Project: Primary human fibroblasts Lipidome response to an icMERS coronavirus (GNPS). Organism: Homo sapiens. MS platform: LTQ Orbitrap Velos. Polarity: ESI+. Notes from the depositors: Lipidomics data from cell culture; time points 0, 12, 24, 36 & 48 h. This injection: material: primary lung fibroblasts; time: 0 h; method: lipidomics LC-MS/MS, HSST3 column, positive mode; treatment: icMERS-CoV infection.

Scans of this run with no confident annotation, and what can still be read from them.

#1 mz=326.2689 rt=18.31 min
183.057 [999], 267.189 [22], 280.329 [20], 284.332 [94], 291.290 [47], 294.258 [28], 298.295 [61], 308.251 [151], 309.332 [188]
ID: Tentative composition C19H36NO3+. A better scan would help confirm this. Much of the strong signal is not assigned to this ion.

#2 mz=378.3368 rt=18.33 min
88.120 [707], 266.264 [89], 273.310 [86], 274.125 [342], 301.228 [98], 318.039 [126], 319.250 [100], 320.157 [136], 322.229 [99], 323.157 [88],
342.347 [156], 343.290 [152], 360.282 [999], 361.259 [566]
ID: Tentative composition C24H44NO2+. Much of the strong signal is not assigned to this ion.

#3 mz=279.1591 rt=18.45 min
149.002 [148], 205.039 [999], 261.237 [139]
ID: The ion is C16H23O4+. A better scan would help confirm this. Much of the strong signal is not assigned to this ion.

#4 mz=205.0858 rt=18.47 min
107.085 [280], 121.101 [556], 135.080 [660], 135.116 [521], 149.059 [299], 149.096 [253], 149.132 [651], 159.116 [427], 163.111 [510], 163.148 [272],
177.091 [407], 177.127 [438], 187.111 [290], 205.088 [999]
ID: The ion is C12H13O3+.

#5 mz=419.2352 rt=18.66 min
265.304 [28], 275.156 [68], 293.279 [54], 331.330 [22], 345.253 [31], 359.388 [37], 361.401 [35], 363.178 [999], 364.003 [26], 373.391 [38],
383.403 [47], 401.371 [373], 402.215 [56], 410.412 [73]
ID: Tentative composition C24H36O4P+. A better scan would help confirm this. Much of the strong signal is not assigned to this ion.

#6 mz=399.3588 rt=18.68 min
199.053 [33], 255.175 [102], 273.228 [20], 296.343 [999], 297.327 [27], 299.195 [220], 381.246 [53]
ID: Candidate ion formulas, none certain: C23H47N2O3+ (score 0.39, explains 52%).

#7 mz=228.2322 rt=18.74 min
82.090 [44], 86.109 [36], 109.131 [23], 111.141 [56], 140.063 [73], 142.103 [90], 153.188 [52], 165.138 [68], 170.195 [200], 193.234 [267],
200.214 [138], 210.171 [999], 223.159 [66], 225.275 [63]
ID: Tentative composition C14H30NO+. Much of the strong signal is not assigned to this ion.

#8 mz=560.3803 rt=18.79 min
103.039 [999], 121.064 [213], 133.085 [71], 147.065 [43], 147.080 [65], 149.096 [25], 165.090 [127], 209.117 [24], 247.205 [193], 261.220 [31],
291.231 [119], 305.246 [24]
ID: [M+NH4]+ of C29H50O9; a weak lead is CCCCCCCCCc1ccc(OCCOCCOCCOCCOCCOCCOCC(=O)O)cc1 or something close to it. (p = 0.50).
Peak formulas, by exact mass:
- 103.039 C4H7O3+
- 121.064 C8H9O+
- 133.085 C6H13O3+
- 147.065 C6H11O4+
- 147.080 C10H11O+
- 165.090 C10H13O2+
- 247.205 C17H27O+
- 291.231 C19H31O2+
Structure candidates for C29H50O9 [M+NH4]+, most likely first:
- CCCCCCCCCc1ccc(OCCOCCOCCOCCOCCOCCOCC(=O)O)cc1: 13%
- CCC(C)CCC(CC)c1ccc(OCCOCCOCCOCCOCCOCCOCC(=O)O)cc1: 6%
- something else: 81%

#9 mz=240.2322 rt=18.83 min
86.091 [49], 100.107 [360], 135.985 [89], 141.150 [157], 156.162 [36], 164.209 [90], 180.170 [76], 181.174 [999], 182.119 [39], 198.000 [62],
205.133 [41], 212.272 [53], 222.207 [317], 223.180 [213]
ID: Tentative composition C15H30NO+. Much of the strong signal is not assigned to this ion.

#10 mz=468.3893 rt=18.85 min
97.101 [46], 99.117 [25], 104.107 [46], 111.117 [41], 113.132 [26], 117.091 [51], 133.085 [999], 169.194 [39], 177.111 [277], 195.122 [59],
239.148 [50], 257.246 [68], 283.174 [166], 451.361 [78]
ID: [M+NH4]+ of C24H50O7; a weak lead is Hexaethylene glycol monododecyl ether, CCCCCCCCCCCCOCCOCCOCCOCCOCCOCCO or something close to it. Likely class: Organooxygen compounds. (p = 0.52).
Peak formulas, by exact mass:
- 97.101 C7H13+
- 111.117 C8H15+
- 117.091 C6H13O2+
- 195.122 C8H19O5+
- 239.148 C10H23O6+
- 257.246 C16H33O2+
- 283.174 C12H27O7+
- 451.361 C24H51O7+ (loss of NH3)
Structure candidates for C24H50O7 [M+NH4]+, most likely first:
- Hexaethylene glycol monododecyl ether, CCCCCCCCCCCCOCCOCCOCCOCCOCCOCCO: 43%
- something else: 57%

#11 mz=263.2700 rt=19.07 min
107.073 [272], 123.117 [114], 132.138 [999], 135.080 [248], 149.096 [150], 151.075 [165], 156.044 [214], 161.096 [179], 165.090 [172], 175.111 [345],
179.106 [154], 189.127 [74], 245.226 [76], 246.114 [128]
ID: Possibly a dimer of the ion at 132.138. Fragments with one fitting formula: 132.138 C7H18NO+.

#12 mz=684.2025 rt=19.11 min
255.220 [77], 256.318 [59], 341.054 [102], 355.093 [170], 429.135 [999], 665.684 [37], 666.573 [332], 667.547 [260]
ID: Likely siloxane background ion. A better scan would help confirm this. (p = 0.93)

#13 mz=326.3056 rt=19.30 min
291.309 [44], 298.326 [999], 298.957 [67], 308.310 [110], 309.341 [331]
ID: The ion is C20H40NO2+. Much of the strong signal is not assigned to this ion.

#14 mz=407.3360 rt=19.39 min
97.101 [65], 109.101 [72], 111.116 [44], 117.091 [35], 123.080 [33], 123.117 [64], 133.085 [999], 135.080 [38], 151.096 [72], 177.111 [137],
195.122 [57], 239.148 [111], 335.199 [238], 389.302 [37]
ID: C22H47O6+; most likely C22H46O6 as [M+H]+. No structure assigned. (p = 0.81).
Peak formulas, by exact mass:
- 97.101 C7H13+
- 109.101 C8H13+
- 111.116 C8H15+
- 123.117 C9H15+
- 151.096 C6H15O4+
- 195.122 C8H19O5+
- 239.148 C10H23O6+
Structure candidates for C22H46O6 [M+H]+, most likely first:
- Laureth-5, CCCCCCCCCCCCOCCOCCOCCOCCOCCO: 20%
- something else: 80%

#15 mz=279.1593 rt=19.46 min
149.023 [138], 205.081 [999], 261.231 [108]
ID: C16H23O4+; most likely C16H22O4 as [M+H]+. No structure assigned. Much of the strong signal is not assigned to this ion.
